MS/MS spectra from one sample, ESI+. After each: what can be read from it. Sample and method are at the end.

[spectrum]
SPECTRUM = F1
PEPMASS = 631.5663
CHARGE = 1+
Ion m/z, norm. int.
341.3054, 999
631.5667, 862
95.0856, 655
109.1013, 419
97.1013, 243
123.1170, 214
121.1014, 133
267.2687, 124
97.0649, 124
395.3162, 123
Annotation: Main product ions: 341.3054 C21H41O3+, 109.1013 C8H13+, 97.1013 C7H13+, 95.0856 C7H11+. C41H75O4+; most likely C41H76O5 as [M+H-H2O]+. No structure assigned. Likely class: Glycerolipids. (p = 0.91). Elutes at 1184 s.

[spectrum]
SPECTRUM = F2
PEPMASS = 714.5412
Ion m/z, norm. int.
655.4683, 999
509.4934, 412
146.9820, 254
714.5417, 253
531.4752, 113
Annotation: Neutral losses: C3H9N to 655.4683. Probably PC O-30:0, C38H78NO7P, as [M+Na]+. (p = 0.89). Elutes at 1184 s.

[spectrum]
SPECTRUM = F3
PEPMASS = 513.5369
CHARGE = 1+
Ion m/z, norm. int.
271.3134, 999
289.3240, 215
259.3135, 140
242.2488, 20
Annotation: Reads as inorganic or metal-containing ion. This scan alone may not settle the call. (p = 0.78). Elutes at 1187 s.

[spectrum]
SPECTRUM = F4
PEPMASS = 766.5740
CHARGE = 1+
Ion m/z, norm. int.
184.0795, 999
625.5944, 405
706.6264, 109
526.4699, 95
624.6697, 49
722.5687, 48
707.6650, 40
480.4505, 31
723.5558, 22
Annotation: Ion formula probably C44H81NO7P+. This scan alone may not settle the call. Much of the strong signal is not assigned to this ion. Elutes at 1188 s.

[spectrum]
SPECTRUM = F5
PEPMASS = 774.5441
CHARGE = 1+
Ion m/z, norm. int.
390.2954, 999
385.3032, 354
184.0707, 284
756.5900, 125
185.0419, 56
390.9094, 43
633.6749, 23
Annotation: Ion formula probably C45H77NO7P+. Elutes at 1193 s.

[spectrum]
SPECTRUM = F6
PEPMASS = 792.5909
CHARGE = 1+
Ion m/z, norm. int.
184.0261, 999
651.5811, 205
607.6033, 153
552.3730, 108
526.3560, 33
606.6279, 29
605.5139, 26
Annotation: Ion formula probably C46H83NO7P+. Much of the strong signal is not assigned to this ion. Elutes at 1194 s.

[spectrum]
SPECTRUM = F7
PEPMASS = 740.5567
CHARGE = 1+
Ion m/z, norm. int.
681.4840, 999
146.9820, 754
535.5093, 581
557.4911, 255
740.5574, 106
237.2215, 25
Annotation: Neutral losses: C3H9N to 681.4840. Tentatively the lipid PC O-32:1 (C40H80NO7P, [M+Na]+). (p = 0.55). Elutes at 1195 s.

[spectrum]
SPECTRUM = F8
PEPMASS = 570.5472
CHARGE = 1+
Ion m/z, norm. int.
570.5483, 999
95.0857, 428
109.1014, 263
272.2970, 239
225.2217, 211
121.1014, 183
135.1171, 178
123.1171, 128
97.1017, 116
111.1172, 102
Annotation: Low-mass fragments fit 121.1014 C9H13+, 109.1014 C8H13+, 95.0857 C7H11+. Formula: undetermined. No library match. Elutes at 1199 s.

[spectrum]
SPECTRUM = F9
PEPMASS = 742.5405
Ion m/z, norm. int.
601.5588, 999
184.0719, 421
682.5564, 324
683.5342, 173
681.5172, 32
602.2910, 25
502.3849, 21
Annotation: Ion formula probably C41H77NO8P+. This scan alone may not settle the call. Elutes at 1203 s.

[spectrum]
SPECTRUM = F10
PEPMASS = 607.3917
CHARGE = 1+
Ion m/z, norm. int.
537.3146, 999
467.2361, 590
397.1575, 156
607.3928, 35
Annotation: C38H56O4P+; most likely C38H55O4P as [M+H]+. No structure assigned. Likely class: Organic phosphoric acids and derivatives. (p = 0.88). Elutes at 1203 s.
Possible structures for C38H55O4P [M+H]+ (probability): CCC(C)(C)c1ccc(OP(=O)(Oc2ccccc2)Oc2ccc(C(C)(C)CC)cc2C(C)(C)CC)c(C(C)(C)CC)c1 (in silico) (10%) | CCC(C)(C)c1ccc(OP(=O)(Oc2ccc(C(C)(C)CC)cc2)Oc2ccc(C(C)(C)CC)cc2C(C)(C)CC)cc1 (in silico) (6%) | something else (84%)

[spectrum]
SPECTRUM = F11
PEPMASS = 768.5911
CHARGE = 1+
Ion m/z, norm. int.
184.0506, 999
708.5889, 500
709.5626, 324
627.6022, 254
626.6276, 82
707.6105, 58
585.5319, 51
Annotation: Ion formula probably C44H83NO7P+. This scan alone may not settle the call. (p = 0.70). Elutes at 1204 s.

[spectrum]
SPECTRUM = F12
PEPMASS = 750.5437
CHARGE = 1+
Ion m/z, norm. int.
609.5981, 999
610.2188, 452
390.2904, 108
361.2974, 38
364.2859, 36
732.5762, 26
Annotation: The ion is C43H77NO7P+. This scan alone may not settle the call. Much of the strong signal is not assigned to this ion. Elutes at 1206 s.

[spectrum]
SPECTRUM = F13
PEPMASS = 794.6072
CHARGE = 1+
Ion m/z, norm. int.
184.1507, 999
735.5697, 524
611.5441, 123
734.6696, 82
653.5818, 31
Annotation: Ion formula probably C46H85NO7P+. This scan alone may not settle the call. Much of the strong signal is not assigned to this ion. Elutes at 1209 s.

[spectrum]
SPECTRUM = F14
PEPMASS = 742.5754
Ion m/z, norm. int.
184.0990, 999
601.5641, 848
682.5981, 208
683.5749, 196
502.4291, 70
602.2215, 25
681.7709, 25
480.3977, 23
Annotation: Ion formula probably C42H81NO7P+. Elutes at 1212 s.

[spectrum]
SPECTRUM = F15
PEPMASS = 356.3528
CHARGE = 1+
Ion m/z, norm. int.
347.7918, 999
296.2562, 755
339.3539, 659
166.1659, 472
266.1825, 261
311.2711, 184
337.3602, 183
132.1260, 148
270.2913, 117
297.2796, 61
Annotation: Ion formula probably C22H46NO2+. Much of the strong signal is not assigned to this ion. Elutes at 1212 s.

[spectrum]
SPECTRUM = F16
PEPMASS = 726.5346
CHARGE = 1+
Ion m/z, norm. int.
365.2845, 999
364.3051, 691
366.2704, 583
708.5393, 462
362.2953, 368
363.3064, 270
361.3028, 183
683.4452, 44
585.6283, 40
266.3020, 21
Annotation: Ion formula probably C41H75NO7P+. What was isolated is the M+2 isotope of that ion. (p = 0.67). Elutes at 1217 s.

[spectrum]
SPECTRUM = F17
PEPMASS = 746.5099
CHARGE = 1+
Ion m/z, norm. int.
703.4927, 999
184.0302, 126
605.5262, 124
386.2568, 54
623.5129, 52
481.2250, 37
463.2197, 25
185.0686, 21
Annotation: Ion formula probably C41H74NNaO7P+. Likely class: Glycerophospholipids. This scan alone may not settle the call. (p = 0.71). Elutes at 1217 s.

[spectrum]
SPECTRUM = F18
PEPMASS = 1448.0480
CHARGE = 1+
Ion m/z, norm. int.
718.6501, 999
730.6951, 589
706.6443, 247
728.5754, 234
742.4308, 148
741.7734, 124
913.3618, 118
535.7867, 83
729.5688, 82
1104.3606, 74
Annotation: Ion formula probably C82H149N2O14P2+. Another ion of the same compound would help confirm this. Much of the strong signal is not assigned to this ion. Elutes at 1219 s.

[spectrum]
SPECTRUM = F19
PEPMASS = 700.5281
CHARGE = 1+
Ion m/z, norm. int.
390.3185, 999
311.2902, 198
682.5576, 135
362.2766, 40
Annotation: Ion formula probably C39H75NO7P+. This scan alone may not settle the call. Elutes at 1223 s.

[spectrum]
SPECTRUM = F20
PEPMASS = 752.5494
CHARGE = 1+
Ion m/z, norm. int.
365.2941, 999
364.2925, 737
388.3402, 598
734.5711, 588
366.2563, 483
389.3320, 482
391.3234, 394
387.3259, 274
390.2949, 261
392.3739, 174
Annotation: Ion formula probably C43H77NO7P+. What was isolated is the M+2 isotope of that ion. Elutes at 1225 s.

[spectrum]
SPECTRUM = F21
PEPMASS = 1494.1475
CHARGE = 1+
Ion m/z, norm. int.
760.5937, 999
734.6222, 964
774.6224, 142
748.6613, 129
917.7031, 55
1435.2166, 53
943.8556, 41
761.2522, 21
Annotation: Ion formula probably C80H164N2NaO16P2+. Another ion of the same compound would help confirm this. Much of the strong signal is not assigned to this ion. Elutes at 1225 s.

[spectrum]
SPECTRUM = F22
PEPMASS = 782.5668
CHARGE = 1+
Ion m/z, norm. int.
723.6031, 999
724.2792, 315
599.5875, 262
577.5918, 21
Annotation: Ion formula probably C42H82NNaO8P+. This scan alone may not settle the call. Elutes at 1228 s.

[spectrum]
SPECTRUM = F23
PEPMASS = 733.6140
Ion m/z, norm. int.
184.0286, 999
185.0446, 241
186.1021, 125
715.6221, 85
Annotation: Ion formula probably C41H84N2O6P+. What was isolated is the M+2 isotope of that ion. (p = 0.51). Elutes at 1235 s.

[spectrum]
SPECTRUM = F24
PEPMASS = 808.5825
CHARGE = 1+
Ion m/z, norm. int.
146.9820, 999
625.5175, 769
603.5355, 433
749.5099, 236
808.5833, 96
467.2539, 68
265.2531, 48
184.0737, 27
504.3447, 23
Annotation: Neutral losses: C3H9N to 749.5099. Main product ions: 603.5355 C39H71O4+, 146.9820 C2H5NaO4P+. The ion is C44H84NNaO8P+. Likely class: Glycerophospholipids. (p = 0.95). Elutes at 1244 s.

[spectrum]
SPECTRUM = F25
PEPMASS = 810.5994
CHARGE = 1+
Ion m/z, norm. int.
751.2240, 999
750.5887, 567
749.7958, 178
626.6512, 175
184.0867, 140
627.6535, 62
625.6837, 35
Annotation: Ion formula probably C46H85NO8P+. This scan alone may not settle the call. Much of the strong signal is not assigned to this ion. Elutes at 1248 s.

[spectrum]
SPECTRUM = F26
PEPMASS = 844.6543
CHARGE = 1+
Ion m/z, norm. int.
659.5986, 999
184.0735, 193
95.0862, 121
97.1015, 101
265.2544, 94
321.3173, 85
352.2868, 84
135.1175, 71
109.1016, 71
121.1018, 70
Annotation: Low-mass fragments fit 135.1175 C10H15+, 97.1015 C7H13+, 95.0862 C7H11+. Formula: undetermined. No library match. Elutes at 1254 s.

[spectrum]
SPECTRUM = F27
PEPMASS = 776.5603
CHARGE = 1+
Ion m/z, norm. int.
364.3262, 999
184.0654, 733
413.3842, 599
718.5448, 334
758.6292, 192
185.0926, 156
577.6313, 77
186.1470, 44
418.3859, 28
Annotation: Probably PE 40:5, C45H80NO8P, as [M+H-H2O]+. This scan alone may not settle the call. (p = 0.71). Elutes at 1262 s.

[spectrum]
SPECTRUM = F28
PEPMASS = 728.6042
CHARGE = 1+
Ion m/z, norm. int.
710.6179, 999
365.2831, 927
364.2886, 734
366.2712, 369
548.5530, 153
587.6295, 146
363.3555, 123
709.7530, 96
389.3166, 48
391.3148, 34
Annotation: Ion formula probably C42H82NO8+. This scan alone may not settle the call. Much of the strong signal is not assigned to this ion. Elutes at 1269 s.

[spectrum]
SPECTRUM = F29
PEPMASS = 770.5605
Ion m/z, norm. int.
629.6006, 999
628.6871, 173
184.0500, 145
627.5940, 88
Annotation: Ion formula probably C43H79NO8P+. What was isolated is the M+2 isotope of that ion. Elutes at 1272 s.

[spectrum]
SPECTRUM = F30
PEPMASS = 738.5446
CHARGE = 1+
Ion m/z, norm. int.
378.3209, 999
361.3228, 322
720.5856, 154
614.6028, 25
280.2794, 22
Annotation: The ion is C42H77NO7P+. This scan alone may not settle the call. Elutes at 1276 s.

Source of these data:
Organism or sample type: Homo sapiens
MS platform: LTQ Orbitrap Velos
Material: cells
Treatment: viral protein orf9b plasmid
Time: 48 h
Strain: HEK293T
Data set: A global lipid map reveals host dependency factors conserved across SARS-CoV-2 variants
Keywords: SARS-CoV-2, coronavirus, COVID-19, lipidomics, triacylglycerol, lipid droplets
